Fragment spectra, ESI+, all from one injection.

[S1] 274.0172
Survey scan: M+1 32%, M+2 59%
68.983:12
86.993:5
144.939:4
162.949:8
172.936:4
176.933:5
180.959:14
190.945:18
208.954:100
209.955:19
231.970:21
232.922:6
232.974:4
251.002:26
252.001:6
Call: Reads as inorganic or metal-containing ion. (p = 0.80). Elutes at 479 s. Energy setting: 40.

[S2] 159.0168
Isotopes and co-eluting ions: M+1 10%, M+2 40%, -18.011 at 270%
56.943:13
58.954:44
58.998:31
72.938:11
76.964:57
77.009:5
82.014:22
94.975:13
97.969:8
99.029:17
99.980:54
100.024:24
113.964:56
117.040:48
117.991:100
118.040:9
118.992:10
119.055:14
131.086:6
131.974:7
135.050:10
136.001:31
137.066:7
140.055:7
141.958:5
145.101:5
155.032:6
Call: No formula scored well. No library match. Elutes at 479 s. Energy setting: 40.

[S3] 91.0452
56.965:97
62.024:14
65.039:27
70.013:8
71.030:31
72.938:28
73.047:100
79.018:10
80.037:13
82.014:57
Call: No formula scored well. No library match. The spectrum may be mixed. Elutes at 479 s. Energy setting: 40.

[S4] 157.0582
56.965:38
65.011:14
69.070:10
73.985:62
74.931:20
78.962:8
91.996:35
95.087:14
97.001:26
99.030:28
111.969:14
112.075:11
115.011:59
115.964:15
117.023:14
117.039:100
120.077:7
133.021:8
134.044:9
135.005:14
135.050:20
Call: Probably not a sample metabolite as such: magnesium adduct ion, MgC5H11NO3+. (p = 0.92). Elutes at 479 s. Energy setting: 40.

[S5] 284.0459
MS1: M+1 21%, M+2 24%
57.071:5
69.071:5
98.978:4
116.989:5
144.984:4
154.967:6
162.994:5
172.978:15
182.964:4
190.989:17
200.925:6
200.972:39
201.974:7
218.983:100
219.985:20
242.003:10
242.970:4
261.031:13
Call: Reads as inorganic or metal-containing ion. (p = 0.80). Elutes at 479 s. Energy setting: 40.

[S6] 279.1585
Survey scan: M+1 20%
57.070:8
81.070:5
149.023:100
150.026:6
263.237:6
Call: Ion C16H23O4+, likely [M+H]+ of C16H22O4; structure open. Class: Benzene and substituted derivatives. (p = 0.98). Elutes at 479 s. Energy setting: 40.
Peak formulas, by exact mass: 149.023 C8H5O3+; 81.070 C6H9+; 57.070 C4H9+
Candidates for C16H22O4 [M+H]+, with the chance of each: 0.30 Dibutyl phthalate, CCCCOC(=O)c1ccccc1C(=O)OCCCC; 0.08 Diisobutyl phthalate, CC(C)COC(=O)c1ccccc1C(=O)OCC(C)C; 0.62 other

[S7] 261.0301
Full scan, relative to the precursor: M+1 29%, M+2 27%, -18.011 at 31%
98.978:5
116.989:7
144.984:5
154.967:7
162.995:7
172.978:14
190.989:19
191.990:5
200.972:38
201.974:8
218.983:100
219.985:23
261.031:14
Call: Reads as inorganic or metal-containing ion. (p = 0.80). Elutes at 479 s. Energy setting: 40.

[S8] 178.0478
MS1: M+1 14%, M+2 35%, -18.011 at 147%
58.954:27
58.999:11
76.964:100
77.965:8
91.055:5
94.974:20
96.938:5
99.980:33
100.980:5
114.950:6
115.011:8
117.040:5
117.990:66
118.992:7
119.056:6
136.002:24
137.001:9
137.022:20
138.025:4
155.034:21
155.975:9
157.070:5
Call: Losses from the precursor: C3H6 to 136.002. No formula scored well. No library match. Elutes at 479 s. Energy setting: 40.

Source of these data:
Sample origin: Homo sapiens
MS platform: Thermo Q Exactive HF-X Orbitrap
Sample metadata: method: positive ion mode; strain: SNU-668 Erastin-resistant; genotype: non-targeting control shRNA; material: gastric cancer cells; chromatography: Reversed phase; ACQUITY UPLC HSS T3 (100 x 2.1 mm, 1.8 µm); sample source: NC5
Data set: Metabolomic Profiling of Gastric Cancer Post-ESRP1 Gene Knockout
